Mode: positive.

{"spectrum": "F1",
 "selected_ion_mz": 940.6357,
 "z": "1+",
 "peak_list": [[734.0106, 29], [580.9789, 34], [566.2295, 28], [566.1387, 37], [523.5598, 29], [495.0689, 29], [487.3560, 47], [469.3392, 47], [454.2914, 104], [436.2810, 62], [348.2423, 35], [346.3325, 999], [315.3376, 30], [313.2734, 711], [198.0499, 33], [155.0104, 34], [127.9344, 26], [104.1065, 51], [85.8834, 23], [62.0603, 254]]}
Fragments with one fitting formula: 104.1065 C5H14NO+, 62.0603 C2H8NO+. RT = 6.5 min Collision energy 27.5.

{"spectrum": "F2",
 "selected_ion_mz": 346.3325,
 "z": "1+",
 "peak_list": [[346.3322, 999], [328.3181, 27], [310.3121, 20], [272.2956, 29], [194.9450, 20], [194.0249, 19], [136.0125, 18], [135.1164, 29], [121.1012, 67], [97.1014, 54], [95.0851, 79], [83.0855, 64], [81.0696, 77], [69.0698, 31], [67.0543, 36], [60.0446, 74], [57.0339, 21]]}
Neutral losses: 2 H2O to 310.3121. Fragments with one fitting formula: 135.1164 C10H15+, 121.1012 C9H13+, 97.1014 C7H13+, 95.0851 C7H11+, 83.0855 C6H11+, 81.0696 C6H9+, 69.0698 C5H9+, 67.0543 C5H7+, 60.0446 C2H6NO+, 57.0339 C3H5O+. RT = 6.5 min Collision energy 27.5.

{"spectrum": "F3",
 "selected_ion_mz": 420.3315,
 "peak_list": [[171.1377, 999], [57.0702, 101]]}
Ion C22H46NO6+, likely [M+NH4]+ of C22H42O6; structure open. RT = 6.5 min Collision energy 27.5.
Peak formulas, by exact mass: 57.0702: C4H9+ | 171.1377: C10H19O2+
Ranked candidates for C22H42O6 [M+NH4]+: Triethylene glycol bis(2-ethylhexanoate), CCCCC(CC)C(=O)OCCOCCOCCOC(=O)C(CC)CCCC, p=0.30 | CCCC(CCC)C(=O)OCCOCCOCCOC(=O)C(CCC)CCC (in silico), p=0.06 | something else, p=0.64

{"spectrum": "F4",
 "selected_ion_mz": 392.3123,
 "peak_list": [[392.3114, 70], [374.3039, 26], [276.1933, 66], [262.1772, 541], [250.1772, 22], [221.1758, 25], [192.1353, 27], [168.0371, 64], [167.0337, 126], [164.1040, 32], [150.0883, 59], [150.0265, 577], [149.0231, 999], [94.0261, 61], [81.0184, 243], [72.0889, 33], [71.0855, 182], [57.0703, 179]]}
Fragments with one fitting formula: 71.0855 C5H11+, 57.0703 C4H9+. RT = 6.5 min Collision energy 27.5.

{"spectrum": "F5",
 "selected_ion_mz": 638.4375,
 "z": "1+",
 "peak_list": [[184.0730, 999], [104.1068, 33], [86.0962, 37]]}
Tentatively the lipid PC O-24:1;O2 (C32H64NO9P, [M+H]+). RT = 6.5 min Collision energy 27.5.

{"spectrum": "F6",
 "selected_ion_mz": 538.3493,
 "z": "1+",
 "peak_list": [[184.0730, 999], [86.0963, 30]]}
Ion C26H53NO8P+, likely [M+H]+ of C26H52NO8P; structure open. Class: Glycerophospholipids. RT = 6.5 min Collision energy 27.5.

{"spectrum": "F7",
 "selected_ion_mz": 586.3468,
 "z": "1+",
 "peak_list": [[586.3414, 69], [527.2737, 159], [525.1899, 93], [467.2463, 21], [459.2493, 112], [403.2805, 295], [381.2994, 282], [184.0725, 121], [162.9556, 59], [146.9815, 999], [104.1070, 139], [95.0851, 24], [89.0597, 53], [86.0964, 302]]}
Probably PC 20:1, C28H54NO8P, as [M+Na]+. Another ion of the same compound would help confirm this. RT = 6.5 min Collision energy 27.5.
Peak formulas, by exact mass: 86.0964: C5H12N+ | 104.1070: C5H14NO+ | 146.9815: C2H5NaO4P+ | 381.2994: C23H41O4+ | 403.2805: C23H40NaO4+ | 459.2493: C23H40O7P+ | 527.2737: C25H45NaO8P+ (C3H9N lost) | 586.3414: C28H54NNaO8P+ precursor

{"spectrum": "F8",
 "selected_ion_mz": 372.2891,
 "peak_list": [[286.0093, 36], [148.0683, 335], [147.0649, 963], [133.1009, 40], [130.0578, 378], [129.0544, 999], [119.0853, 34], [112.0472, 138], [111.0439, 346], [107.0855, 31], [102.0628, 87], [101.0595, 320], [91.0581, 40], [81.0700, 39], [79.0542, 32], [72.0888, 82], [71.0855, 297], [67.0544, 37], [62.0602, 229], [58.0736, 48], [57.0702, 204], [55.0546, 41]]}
Fragments with one fitting formula: 147.0649 C6H11O4+, 129.0544 C6H9O3+, 111.0439 C6H7O2+, 101.0595 C5H9O2+, 71.0855 C5H11+, 62.0602 C2H8NO+, 57.0702 C4H9+. The spectrum may be mixed. RT = 6.5 min Collision energy 27.5.

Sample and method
MS platform: Thermo Q Exactive Orbitrap
This injection: method: positive mode; run type: pooled QC; genotype: CHCHD10 S55L Het; sample source: Heart; treatment: Control Diet; chromatography: Reversed phase; Imtakt Cadenza CD-C18 (150 x 2.1mm, 3um)
Study: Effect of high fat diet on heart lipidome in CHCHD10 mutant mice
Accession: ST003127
